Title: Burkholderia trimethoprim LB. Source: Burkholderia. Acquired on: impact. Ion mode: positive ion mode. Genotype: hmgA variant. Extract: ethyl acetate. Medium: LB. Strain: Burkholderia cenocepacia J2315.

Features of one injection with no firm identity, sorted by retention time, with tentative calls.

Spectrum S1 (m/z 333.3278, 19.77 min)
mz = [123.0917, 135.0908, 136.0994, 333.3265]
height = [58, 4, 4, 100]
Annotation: Ion formula C22H41N2+; adduct and structure open. A better scan would help confirm this. Estimated probability 0.95.
Peak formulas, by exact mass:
  123.0917 C7H11N2+
  135.0908 C8H11N2+
  333.3265 C22H41N2+ (precursor)
Ranked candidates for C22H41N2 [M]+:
  N,N-dimethyl-1-pentadecylpyridin-1-ium-4-amine, CCCCCCCCCCCCCCC[n+]1ccc(N(C)C)cc1: 10%
  something else: 90%

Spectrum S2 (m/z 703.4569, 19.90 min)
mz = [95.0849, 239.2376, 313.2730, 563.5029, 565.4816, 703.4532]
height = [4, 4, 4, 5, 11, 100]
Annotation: Best ion formula, uncertain: C42H64NaO7+. Another ion of the same compound would help confirm this.

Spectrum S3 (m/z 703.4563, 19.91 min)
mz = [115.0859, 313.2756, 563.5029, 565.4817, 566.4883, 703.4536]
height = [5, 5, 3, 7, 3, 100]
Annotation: Best ion formula, uncertain: C42H64NaO7+. Another ion of the same compound would help confirm this.
